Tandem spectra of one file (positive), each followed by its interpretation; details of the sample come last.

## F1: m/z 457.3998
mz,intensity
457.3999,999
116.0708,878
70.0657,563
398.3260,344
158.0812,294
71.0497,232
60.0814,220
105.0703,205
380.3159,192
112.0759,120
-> By mass alone: 158.0812 C7H12NO3+, 116.0708 C5H10NO2+, 112.0759 C6H10NO+, 105.0703 C8H9+, 71.0497 C4H7O+, 70.0657 C4H8N+. Commonly read as 70.0657 (proline immonium), though other structures fit. Observed at 678 s.

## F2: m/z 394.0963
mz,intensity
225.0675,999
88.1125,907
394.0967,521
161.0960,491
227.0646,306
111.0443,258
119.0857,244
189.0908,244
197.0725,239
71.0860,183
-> By mass alone: 161.0960 C11H13O+, 119.0857 C9H11+, 111.0443 C6H7O2+, 88.1125 C5H14N+, 71.0860 C5H11+. Formula candidates: C18H18ClFN3O4+, score 0.45. Observed at 679 s.

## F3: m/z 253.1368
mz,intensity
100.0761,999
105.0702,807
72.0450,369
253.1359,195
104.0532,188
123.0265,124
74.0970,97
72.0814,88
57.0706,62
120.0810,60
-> Best ion formula, uncertain: C13H21N2OS+. Observed at 680 s.
Annotated peaks: 253.1359: C13H21N2OS+ (precursor); 123.0265: C7H7S+; 120.0810: C8H10N+; 105.0702: C8H9+; 104.0532: C4H10NS+; 100.0761: C5H10NO+; 74.0970: C4H12N+; 72.0814: C4H10N+; 72.0450: C3H6NO+; 57.0706: C4H9+

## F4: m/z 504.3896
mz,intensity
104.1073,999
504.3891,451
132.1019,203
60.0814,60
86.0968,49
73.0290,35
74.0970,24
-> By mass alone: 132.1019 C6H14NO2+, 104.1073 C5H14NO+. Commonly read as 104.1073 (choline), though other structures fit. Formula candidates: C27H54NO7+, score 0.84. Observed at 680 s.

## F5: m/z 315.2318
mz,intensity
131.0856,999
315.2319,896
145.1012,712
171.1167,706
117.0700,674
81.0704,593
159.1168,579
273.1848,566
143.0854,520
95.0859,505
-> Tentatively the lipid FA 20:5;O methyl ester (C21H32O3, [M+H-H2O]+). Observed at 681 s.
Annotated peaks: 315.2319: C21H31O2+ (precursor); 273.1848: C18H25O2+ loss of C3H6; 171.1167: C13H15+; 159.1168: C12H15+; 145.1012: C11H13+; 143.0854: C11H11+; 131.0856: C10H11+; 117.0700: C9H9+; 95.0859: C7H11+; 81.0704: C6H9+

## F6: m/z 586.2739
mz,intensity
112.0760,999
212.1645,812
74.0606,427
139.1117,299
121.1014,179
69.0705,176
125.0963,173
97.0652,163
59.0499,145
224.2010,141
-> By mass alone: 139.1117 C9H15O+, 125.0963 C8H13O+, 121.1014 C9H13+, 112.0760 C6H10NO+, 97.0652 C6H9O+, 74.0606 C3H8NO+, 69.0705 C5H9+. Formula candidates: C42H36NO2+, score 0.33. Observed at 681 s.

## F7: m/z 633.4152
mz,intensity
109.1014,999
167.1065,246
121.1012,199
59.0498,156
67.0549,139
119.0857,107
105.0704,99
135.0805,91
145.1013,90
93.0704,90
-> Tentatively 19'-Hydroxyfucoxanthinol, CC(C=CC=C(C=C=C1C(C)(C)CC(O)CC1(C)O)CO)=CC=CC=C(C)C=CC=C(C)C(=O)CC12OC1(C)CC(O)CC2(C)C or a related isomer (C40H56O6, [M+H]+). Class: Prenol lipids. Observed at 682 s.
Annotated peaks: 167.1065: C10H15O2+; 145.1013: C11H13+; 135.0805: C9H11O+; 121.1012: C9H13+; 119.0857: C9H11+; 109.1014: C8H13+; 105.0704: C8H9+; 93.0704: C7H9+; 67.0549: C5H7+; 59.0498: C3H7O+

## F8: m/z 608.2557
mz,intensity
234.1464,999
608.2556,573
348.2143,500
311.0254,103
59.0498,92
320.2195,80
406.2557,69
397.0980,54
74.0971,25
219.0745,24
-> Formula candidates: C26H42NO15+, score 0.35. Observed at 683 s.

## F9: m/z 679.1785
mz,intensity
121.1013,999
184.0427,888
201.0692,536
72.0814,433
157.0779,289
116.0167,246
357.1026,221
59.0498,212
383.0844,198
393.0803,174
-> Best ion formula, uncertain: C28H41Cl2N4O7S2+. Observed at 683 s.
Ranked candidates for C28H40Cl2N4O7S2 [M+H]+: CC(C)C1NC(=O)CNC(=O)C2CSC(=N2)C(C(C)(C)O)OC(=O)C(C)(C)C(CCCC(C)(Cl)Cl)OC(=O)c2csc1n2 10%; none of these 90%
Annotated peaks: 184.0427: C8H10NO2S+; 157.0779: C9H14Cl+; 121.1013: C9H13+; 116.0167: C4H6NOS+; 72.0814: C4H10N+; 59.0498: C3H7O+

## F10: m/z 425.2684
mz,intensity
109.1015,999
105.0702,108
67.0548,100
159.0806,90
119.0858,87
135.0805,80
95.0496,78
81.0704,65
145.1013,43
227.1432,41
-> Tentatively Apo-10a(2)-fucoxanthinal, CC(C=CC=O)=CC=CC=C(C)C=CC=C(C)C(=O)CC12OC1(C)CC(O)CC2(C)C or a related isomer (C27H36O4, [M+H]+). Class: Prenol lipids. Observed at 684 s.
Ranked candidates for C27H36O4 [M+H]+: Apo-10a(2)-fucoxanthinal, CC(C=CC=O)=CC=CC=C(C)C=CC=C(C)C(=O)CC12OC1(C)CC(O)CC2(C)C 40%; CC(C=CC=O)=CC=CC=C(C)C=CC=C(C)C(=O)CC(=O)C1(C)CC(O)CC1(C)C (in silico) 5%; none of these 55%
Annotated peaks: 227.1432: C16H19O+; 159.0806: C11H11O+; 145.1013: C11H13+; 135.0805: C9H11O+; 119.0858: C9H11+; 109.1015: C8H13+; 105.0702: C8H9+; 95.0496: C6H7O+; 81.0704: C6H9+; 67.0548: C5H7+

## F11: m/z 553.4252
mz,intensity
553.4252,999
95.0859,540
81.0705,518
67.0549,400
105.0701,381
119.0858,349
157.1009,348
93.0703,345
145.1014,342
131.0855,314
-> Best ion formula, uncertain: C36H57O4+. Observed at 686 s.
Annotated peaks: 553.4252: C36H57O4+ (precursor); 157.1009: C12H13+; 145.1014: C11H13+; 131.0855: C10H11+; 119.0858: C9H11+; 105.0701: C8H9+; 95.0859: C7H11+; 93.0703: C7H9+; 81.0705: C6H9+; 67.0549: C5H7+

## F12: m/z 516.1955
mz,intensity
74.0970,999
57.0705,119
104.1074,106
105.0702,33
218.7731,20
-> By mass alone: 104.1074 C5H14NO+, 74.0970 C4H12N+. Formula candidates: C37H26NO2+, score 0.41. Observed at 687 s.

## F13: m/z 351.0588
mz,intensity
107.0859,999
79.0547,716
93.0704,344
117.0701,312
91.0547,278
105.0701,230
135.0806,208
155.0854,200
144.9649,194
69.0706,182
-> By mass alone: 135.0806 C9H11O+, 117.0701 C9H9+, 107.0859 C8H11+, 105.0701 C8H9+, 93.0704 C7H9+, 91.0547 C7H7+, 79.0547 C6H7+. Commonly read as 91.0547 (benzyl or tropylium), though other structures fit. Formula candidates: C17H20BrO3+, score 0.24. Observed at 687 s.

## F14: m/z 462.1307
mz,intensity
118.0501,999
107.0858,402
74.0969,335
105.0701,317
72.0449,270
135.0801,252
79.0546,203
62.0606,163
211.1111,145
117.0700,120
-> By mass alone: 118.0501 C4H8NO3+, 117.0700 C9H9+, 107.0858 C8H11+, 105.0701 C8H9+, 79.0546 C6H7+, 74.0969 C4H12N+, 72.0449 C3H6NO+, 62.0606 C2H8NO+. Observed at 687 s.

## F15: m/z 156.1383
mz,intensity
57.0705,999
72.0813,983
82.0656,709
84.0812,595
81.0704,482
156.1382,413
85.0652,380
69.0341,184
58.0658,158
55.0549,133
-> Ion C9H18NO+, likely [M+H]+ of C9H17NO; structure open. Observed at 688 s.
Annotated peaks: 156.1382: C9H18NO+ (precursor); 85.0652: C5H9O+ loss of C4H9N; 84.0812: C5H10N+ loss of C4H8O; 82.0656: C5H8N+ loss of C4H10O; 81.0704: C6H9+ loss of C3H9NO; 72.0813: C4H10N+ loss of C5H8O; 69.0341: C4H5O+ loss of C5H13N; 58.0658: C3H8N+ loss of C6H10O; 57.0705: C4H9+ loss of C5H9NO; 55.0549: C4H7+

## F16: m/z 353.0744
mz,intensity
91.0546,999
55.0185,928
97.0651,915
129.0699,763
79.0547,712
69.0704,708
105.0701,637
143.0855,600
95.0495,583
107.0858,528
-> By mass alone: 143.0855 C11H11+, 129.0699 C10H9+, 107.0858 C8H11+, 105.0701 C8H9+, 97.0651 C6H9O+, 95.0495 C6H7O+, 91.0546 C7H7+, 79.0547 C6H7+, 69.0704 C5H9+. Commonly read as 91.0546 (benzyl or tropylium), though other structures fit. Observed at 688 s.

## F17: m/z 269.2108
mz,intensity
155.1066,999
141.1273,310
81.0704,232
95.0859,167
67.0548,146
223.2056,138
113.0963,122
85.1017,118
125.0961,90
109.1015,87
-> Tentatively the lipid FA 16:2;O (C16H28O3, [M+H]+). Observed at 689 s.
Annotated peaks: 223.2056: C15H27O+ loss of CH2O2; 155.1066: C9H15O2+; 141.1273: C9H17O+; 125.0961: C8H13O+; 113.0963: C7H13O+; 109.1015: C8H13+; 95.0859: C7H11+; 85.1017: C6H13+; 81.0704: C6H9+; 67.0548: C5H7+

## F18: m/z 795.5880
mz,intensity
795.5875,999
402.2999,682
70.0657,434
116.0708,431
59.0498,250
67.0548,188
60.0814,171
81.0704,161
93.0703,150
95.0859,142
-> By mass alone: 116.0708 C5H10NO2+, 95.0859 C7H11+, 93.0703 C7H9+, 81.0704 C6H9+, 70.0657 C4H8N+, 67.0548 C5H7+. Commonly read as 70.0657 (proline immonium), though other structures fit. Observed at 689 s.

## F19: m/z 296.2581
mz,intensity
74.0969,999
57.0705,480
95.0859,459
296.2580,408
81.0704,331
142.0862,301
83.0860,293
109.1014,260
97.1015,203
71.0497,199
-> Tentatively the lipid FA 14:2;O amide of isobutylamine (C18H33NO2, [M+H]+). Observed at 689 s.
Annotated peaks: 296.2580: C18H34NO2+ (precursor); 142.0862: C7H12NO2+; 109.1014: C8H13+; 97.1015: C7H13+; 95.0859: C7H11+; 83.0860: C6H11+; 81.0704: C6H9+; 74.0969: C4H12N+; 71.0497: C4H7O+; 57.0705: C4H9+

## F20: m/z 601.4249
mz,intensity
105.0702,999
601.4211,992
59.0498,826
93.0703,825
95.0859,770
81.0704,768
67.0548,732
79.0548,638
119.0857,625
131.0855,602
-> By mass alone: 131.0855 C10H11+, 119.0857 C9H11+, 105.0702 C8H9+, 95.0859 C7H11+, 93.0703 C7H9+, 81.0704 C6H9+, 79.0548 C6H7+, 67.0548 C5H7+. Observed at 690 s.

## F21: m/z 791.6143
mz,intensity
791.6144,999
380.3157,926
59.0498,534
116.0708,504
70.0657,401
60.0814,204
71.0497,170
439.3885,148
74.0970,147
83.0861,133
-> By mass alone: 116.0708 C5H10NO2+, 83.0861 C6H11+, 74.0970 C4H12N+, 71.0497 C4H7O+, 70.0657 C4H8N+. Commonly read as 70.0657 (proline immonium), though other structures fit. Observed at 690 s.

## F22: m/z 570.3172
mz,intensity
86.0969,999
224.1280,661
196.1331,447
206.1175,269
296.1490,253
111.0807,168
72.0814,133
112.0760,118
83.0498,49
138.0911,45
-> By mass alone: 112.0760 C6H10NO+, 111.0807 C7H11O+, 86.0969 C5H12N+, 72.0814 C4H10N+. Observed at 692 s.

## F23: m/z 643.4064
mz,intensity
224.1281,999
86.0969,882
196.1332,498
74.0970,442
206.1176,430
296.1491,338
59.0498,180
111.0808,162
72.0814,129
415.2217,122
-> By mass alone: 111.0808 C7H11O+, 86.0969 C5H12N+, 74.0970 C4H12N+, 72.0814 C4H10N+. Commonly read as 86.0969 (leucine or isoleucine immonium), though other structures fit. Formula candidates: C35H55N4O7+, score 0.15. Observed at 692 s.

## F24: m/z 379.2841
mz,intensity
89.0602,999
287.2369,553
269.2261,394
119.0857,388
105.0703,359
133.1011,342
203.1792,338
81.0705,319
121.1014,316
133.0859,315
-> Tentatively the lipid MG 20:4 (C23H38O4, [M+H]+). Observed at 692 s.
Annotated peaks: 287.2369: C20H31O+ loss of C3H8O3; 269.2261: C20H29+; 203.1792: C15H23+; 133.1011: C10H13+; 121.1014: C9H13+; 119.0857: C9H11+; 105.0703: C8H9+; 81.0705: C6H9+

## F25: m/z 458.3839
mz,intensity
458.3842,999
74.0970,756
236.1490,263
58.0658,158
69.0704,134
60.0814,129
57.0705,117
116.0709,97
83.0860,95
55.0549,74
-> Best ion formula, uncertain: C26H52NO5+. The call may need more than this one scan. Observed at 693 s.
Annotated peaks: 458.3842: C26H52NO5+ (precursor); 236.1490: C10H22NO5+; 116.0709: C5H10NO2+; 83.0860: C6H11+; 74.0970: C4H12N+; 69.0704: C5H9+; 60.0814: C3H10N+; 58.0658: C3H8N+; 57.0705: C4H9+; 55.0549: C4H7+

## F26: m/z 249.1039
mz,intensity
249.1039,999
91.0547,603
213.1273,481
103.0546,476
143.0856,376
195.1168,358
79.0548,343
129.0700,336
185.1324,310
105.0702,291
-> Best ion formula, uncertain: C15H18ClO+. Observed at 693 s.
Ranked candidates for C15H17ClO [M+H]+: 5-chloro-4,4-dimethyl-2-phenylcyclohexene-1-carbaldehyde, CC1(C)CC(c2ccccc2)=C(C=O)CC1Cl 10%; CC1C(C=O)=C(Cl)CC1CCc1ccccc1 5%; none of these 85%
Annotated peaks: 249.1039: C15H18ClO+ (precursor); 213.1273: C15H17O+ loss of HCl; 195.1168: C15H15+ loss of H3ClO; 185.1324: C14H17+ loss of CHClO; 143.0856: C11H11+; 129.0700: C10H9+; 105.0702: C8H9+; 103.0546: C8H7+; 91.0547: C7H7+; 79.0548: C6H7+

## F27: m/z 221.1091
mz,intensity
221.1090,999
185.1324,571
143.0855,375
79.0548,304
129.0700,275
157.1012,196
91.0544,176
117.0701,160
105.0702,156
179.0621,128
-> Best ion formula, uncertain: C14H18Cl+. Observed at 694 s.
Annotated peaks: 221.1090: C14H18Cl+ (precursor); 185.1324: C14H17+ loss of HCl; 179.0621: C11H12Cl+ loss of C3H6; 157.1012: C12H13+ loss of C2H5Cl; 143.0855: C11H11+ loss of C3H7Cl; 129.0700: C10H9+ loss of C4H9Cl; 117.0701: C9H9+; 105.0702: C8H9+; 91.0544: C7H7+; 79.0548: C6H7+

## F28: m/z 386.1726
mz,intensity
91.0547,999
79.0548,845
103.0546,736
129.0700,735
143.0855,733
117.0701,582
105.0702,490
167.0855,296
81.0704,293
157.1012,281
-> By mass alone: 157.1012 C12H13+, 143.0855 C11H11+, 129.0700 C10H9+, 117.0701 C9H9+, 105.0702 C8H9+, 103.0546 C8H7+, 91.0547 C7H7+, 81.0704 C6H9+, 79.0548 C6H7+. Commonly read as 91.0547 (benzyl or tropylium), though other structures fit. Formula candidates: C23H23F3NO+, score 0.42; C18H29NO6P+, score 0.24. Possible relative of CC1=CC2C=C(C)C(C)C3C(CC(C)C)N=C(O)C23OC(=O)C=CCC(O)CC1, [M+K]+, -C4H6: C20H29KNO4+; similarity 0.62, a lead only. Observed at 694 s.

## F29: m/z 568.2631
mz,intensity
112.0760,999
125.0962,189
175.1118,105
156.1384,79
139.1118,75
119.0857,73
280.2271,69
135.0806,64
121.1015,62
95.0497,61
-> By mass alone: 156.1384 C9H18NO+, 139.1118 C9H15O+, 135.0806 C9H11O+, 125.0962 C8H13O+, 121.1015 C9H13+, 119.0857 C9H11+, 112.0760 C6H10NO+, 95.0497 C6H7O+. Observed at 695 s.

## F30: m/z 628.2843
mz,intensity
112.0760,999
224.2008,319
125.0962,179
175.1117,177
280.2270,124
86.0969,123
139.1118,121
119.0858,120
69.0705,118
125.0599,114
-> By mass alone: 139.1118 C9H15O+, 125.0962 C8H13O+, 125.0599 C7H9O2+, 119.0858 C9H11+, 112.0760 C6H10NO+, 86.0969 C5H12N+, 69.0705 C5H9+. Observed at 695 s.

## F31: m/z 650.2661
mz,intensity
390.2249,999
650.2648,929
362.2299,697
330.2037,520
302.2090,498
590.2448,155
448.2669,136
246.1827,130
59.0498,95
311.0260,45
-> Formula candidates: C28H44NO16+, score 0.51. Under C28H44NO16+: fragments: 590.2448 C26H40NO14+, 311.0260 C9H11O12+, 59.0498 C3H7O+. Observed at 695 s.

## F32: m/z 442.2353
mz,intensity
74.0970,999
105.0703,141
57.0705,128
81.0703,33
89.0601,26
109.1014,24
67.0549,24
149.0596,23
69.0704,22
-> By mass alone: 105.0703 C8H9+, 74.0970 C4H12N+. Formula candidates: C22H37NO6P+, score 0.41. Observed at 696 s.

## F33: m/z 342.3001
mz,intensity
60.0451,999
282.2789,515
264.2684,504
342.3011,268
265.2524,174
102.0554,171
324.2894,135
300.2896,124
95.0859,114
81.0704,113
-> Probably Cer 20:0;O3, C20H41NO4, as [M+H-H2O]+. Observed at 697 s.
Annotated peaks: 342.3011: C20H40NO3+ (precursor); 300.2896: C18H38NO2+ loss of C2H2O; 282.2789: C18H36NO+ loss of C2H4O2; 265.2524: C18H33O+ loss of C2H7NO2; 264.2684: C18H34N+ loss of C2H6O3; 102.0554: C4H8NO2+; 95.0859: C7H11+; 81.0704: C6H9+; 60.0451: C2H6NO+

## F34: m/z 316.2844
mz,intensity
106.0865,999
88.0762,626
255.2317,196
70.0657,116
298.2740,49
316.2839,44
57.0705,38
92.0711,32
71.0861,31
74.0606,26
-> Likely N,N-bis(2-hydroxyethyl)tetradecanamide, CCCCCCCCCCCCCC(=O)N(CCO)CCO or a close isomer (C18H37NO3, [M+H]+). Class: Fatty Acyls. Observed at 697 s.
Ranked candidates for C18H37NO3 [M+H]+: N,N-bis(2-hydroxyethyl)tetradecanamide, CCCCCCCCCCCCCC(=O)N(CCO)CCO 73%; none of these 27%
Annotated peaks: 316.2839: C18H38NO3+ (precursor); 298.2740: C18H36NO2+ loss of H2O; 255.2317: C16H31O2+ loss of C2H7NO; 106.0865: C4H12NO2+; 88.0762: C4H10NO+; 70.0657: C4H8N+

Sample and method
Species: Rivularia sp.
Acquired on: Q Exactive HF
Preparation in this study: Methanol extract or standards injected on Kinetex C18 micro-flow column (150x1 mm) with water/acetonitrile 0.1% formic acid gradient; post-column ammonium acetate make-up and chymotrypsin infusion; Q Exactive HF, positive mode.
Material: cyanobacterial biofilm crude extract
Data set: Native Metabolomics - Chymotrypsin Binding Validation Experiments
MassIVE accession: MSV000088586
